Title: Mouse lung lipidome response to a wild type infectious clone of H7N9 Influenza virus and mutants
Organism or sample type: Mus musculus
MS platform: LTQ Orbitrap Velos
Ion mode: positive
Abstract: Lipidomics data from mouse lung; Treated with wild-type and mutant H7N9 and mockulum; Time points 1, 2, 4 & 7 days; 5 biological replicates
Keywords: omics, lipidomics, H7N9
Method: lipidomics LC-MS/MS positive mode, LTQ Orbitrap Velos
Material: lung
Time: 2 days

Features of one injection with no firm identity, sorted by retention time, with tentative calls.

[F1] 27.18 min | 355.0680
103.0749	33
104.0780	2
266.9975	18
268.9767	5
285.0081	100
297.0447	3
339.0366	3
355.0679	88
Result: Likely siloxane background ion. Confidence 0.95.

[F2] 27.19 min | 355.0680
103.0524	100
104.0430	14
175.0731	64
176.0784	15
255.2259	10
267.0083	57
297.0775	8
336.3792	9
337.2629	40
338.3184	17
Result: Likely siloxane background ion. This scan alone may not settle the call. Confidence 0.93.

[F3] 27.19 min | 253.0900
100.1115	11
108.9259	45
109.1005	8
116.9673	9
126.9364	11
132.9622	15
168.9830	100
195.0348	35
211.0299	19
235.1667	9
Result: Low-mass fragments fit 109.1005 C8H13+.

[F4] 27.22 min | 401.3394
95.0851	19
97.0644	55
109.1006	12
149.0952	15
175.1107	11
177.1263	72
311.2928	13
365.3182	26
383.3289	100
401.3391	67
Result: Likely 7-alpha-hydroxy-4-cholesten-3-one, CC(C)CCCC(C)C1CCC2C3C(O)CC4=CC(=O)CCC4(C)C3CCC12C or a close isomer (C27H44O2, [M+H]+). Likely class: Steroids and steroid derivatives. Confidence 0.77.
Peak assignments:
- 401.3391 C27H45O2+ precursor
- 383.3289 C27H43O+ loss of H2O
- 365.3182 C27H41+ loss of 2 H2O
- 311.2928 C20H39O2+ loss of C7H6
- 177.1263 C12H17O+
- 175.1107 C12H15O+
- 149.0952 C10H13O+
- 109.1006 C8H13+
- 97.0644 C6H9O+
- 95.0851 C7H11+
Ranked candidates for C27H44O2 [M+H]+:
- 7-alpha-hydroxy-4-cholesten-3-one, CC(C)CCCC(C)C1CCC2C3C(O)CC4=CC(=O)CCC4(C)C3CCC12C (0.31)
- CC(C)CCCC(C)C1CC(O)C2C3CC=C4CC(=O)CCC4(C)C3CCC12C (0.07)
- CC(C)CCCC(C)C1CCC2C3CCC4=CC(=O)CCC4(C)C3C(O)CC12C (0.05)
- CC(C)CCCC(C)C1CCC2C3CC(O)C4=CC(=O)CCC4(C)C3CCC12C (0.05)
- alfacalcidol, C=C1C(=CC=C2CCCC3(C)C2CCC3C(C)CCCC(C)C)CC(O)CC1O (0.04)
- something else (0.48)

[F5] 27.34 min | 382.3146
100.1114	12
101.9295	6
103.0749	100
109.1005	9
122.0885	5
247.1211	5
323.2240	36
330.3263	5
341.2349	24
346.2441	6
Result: Low-mass fragments fit 109.1005 C8H13+, 103.0749 C5H11O2+, 100.1114 C6H14N+.

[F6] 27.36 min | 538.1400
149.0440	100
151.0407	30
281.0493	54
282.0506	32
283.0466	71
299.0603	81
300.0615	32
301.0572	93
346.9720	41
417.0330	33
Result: Not annotated.

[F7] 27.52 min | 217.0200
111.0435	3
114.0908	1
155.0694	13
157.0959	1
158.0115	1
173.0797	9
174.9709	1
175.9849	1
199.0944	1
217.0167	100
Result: No annotation.

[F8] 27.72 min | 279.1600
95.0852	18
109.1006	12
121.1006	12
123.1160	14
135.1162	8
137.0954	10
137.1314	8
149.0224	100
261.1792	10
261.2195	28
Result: Formula candidates: C13H27O4S+ (73% of fragment height). Top candidate: [M+H]+ of C13H26O4S. Under C13H27O4S+: fragments: 137.1314 C10H17+, 137.0954 C9H13O+, 135.1162 C10H15+, 123.1160 C9H15+, 121.1006 C9H13+, 109.1006 C8H13+, 95.0852 C7H11+.

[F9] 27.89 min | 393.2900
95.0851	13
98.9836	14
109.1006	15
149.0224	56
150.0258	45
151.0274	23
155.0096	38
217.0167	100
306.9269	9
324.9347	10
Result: Low-mass fragments fit 109.1006 C8H13+, 95.0851 C7H11+.

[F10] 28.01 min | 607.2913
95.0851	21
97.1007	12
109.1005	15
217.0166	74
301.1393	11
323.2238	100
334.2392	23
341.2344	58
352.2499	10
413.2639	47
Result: Low-mass fragments fit 109.1005 C8H13+, 97.1007 C7H13+, 95.0851 C7H11+.

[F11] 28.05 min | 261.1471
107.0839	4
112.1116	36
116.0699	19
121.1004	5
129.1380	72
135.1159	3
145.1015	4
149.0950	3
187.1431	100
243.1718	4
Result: Tentative composition C16H21O3+. This ion alone may not settle the call. Much of the strong signal is not assigned to this ion.

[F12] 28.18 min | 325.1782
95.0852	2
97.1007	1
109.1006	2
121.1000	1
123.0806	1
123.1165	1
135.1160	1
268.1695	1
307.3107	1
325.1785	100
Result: Formula candidates: C21H25O3+ (63% of fragment height). Under C21H25O3+: fragment formulas: 135.1160 C10H15+, 123.1165 C9H15+, 123.0806 C8H11O+, 121.1000 C9H13+, 109.1006 C8H13+, 97.1007 C7H13+, 95.0852 C7H11+.

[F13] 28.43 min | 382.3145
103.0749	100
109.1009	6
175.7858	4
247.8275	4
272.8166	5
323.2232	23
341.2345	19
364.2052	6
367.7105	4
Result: Low-mass fragments fit 109.1009 C8H13+, 103.0749 C5H11O2+.

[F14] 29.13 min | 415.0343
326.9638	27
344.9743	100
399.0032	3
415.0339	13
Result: Likely inorganic or metal-containing ion. Confidence 0.80.

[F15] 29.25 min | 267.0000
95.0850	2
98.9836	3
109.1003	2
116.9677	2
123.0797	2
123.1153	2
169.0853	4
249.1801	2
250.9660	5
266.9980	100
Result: Not annotated.

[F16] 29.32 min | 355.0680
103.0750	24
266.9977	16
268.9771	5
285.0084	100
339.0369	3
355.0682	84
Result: Likely siloxane background ion. Confidence 0.95.

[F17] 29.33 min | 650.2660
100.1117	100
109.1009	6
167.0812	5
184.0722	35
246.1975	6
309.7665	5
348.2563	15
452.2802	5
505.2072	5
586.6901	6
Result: Low-mass fragments fit 109.1009 C8H13+, 100.1117 C6H14N+.

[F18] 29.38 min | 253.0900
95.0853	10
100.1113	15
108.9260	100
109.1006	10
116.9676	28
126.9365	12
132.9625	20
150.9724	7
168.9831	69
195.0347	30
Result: Low-mass fragments fit 109.1006 C8H13+, 95.0853 C7H11+.

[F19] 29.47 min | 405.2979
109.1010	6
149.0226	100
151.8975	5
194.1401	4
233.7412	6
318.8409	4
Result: Tentative composition C25H41O4+. This scan alone may not settle the call. Confidence 0.71.
Peak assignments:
- 149.0226 C8H5O3+
- 109.1010 C8H13+

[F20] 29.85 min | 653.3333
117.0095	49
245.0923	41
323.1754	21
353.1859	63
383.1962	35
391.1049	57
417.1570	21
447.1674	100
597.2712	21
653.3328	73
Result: Tentative composition C34H55O8P2+. Confidence 0.57.
Peak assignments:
- 653.3328 C34H55O8P2+ precursor
- 597.2712 C30H47O8P2+ loss of C4H8
- 447.1674 C20H33O7P2+
- 417.1570 C19H31O6P2+
- 391.1049 C16H25O7P2+
- 383.1962 C20H32O5P+
- 353.1859 C19H30O4P+
- 323.1754 C18H28O3P+
- 245.0923 C11H18O4P+

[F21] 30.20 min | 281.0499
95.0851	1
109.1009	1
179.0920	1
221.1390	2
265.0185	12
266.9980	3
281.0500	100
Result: No confident match or formula.

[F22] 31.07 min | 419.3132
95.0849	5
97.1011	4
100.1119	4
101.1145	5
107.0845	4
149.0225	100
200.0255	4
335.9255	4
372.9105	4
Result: Ion C26H43O4+, likely [M+H]+ of C26H42O4; structure open. Likely class: Benzene and substituted derivatives. Confidence 0.70.
Peak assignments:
- 149.0225 C8H5O3+
- 107.0845 C8H11+
- 95.0849 C7H11+
Ranked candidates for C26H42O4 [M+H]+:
- Diisononyl phthalate, CC(C)CCCCCCOC(=O)c1ccccc1C(=O)OCCCCCCC(C)C (0.23)
- Octyl decyl phthalate, CCCCCCCCCCOC(=O)c1ccccc1C(=O)OCCCCCCCC (0.05)
- Dinonyl phthalate, CCCCCCCCCOC(=O)c1ccccc1C(=O)OCCCCCCCCC (0.04)
- Di(2-nonyl) phthalate, CCCCCCCC(C)OC(=O)c1ccccc1C(=O)OC(C)CCCCCCC (0.03)
- something else (0.65)

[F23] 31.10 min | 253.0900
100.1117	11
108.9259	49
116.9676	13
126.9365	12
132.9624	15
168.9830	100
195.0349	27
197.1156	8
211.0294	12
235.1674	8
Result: No confident match or formula.

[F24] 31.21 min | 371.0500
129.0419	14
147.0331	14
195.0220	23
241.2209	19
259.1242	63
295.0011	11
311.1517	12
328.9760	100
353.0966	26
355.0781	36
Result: Likely metal adduct ion. This scan alone may not settle the call. Confidence 0.68.

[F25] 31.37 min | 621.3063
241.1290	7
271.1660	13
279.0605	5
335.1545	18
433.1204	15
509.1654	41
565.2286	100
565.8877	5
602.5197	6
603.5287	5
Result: Ion formula C33H51O7P2+; adduct and structure open. This scan alone may not settle the call. Much of the strong signal is not assigned to this ion.

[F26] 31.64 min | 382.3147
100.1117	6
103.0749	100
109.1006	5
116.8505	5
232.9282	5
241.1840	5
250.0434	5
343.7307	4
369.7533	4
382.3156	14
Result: Low-mass fragments fit 109.1006 C8H13+, 103.0749 C5H11O2+, 100.1117 C6H14N+.

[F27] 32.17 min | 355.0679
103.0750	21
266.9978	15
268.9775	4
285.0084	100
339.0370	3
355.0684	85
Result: Likely siloxane background ion. Confidence 0.95.

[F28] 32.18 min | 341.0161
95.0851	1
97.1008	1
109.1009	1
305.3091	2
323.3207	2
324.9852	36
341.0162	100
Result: Formula candidates: C10H15O9P2+ (63% of fragment height).

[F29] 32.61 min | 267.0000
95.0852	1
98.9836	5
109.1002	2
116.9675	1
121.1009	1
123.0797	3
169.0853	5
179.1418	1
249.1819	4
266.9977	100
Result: No confident match or formula.

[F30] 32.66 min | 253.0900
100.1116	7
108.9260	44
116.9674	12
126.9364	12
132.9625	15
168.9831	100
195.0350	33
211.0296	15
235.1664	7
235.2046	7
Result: No confident match or formula.
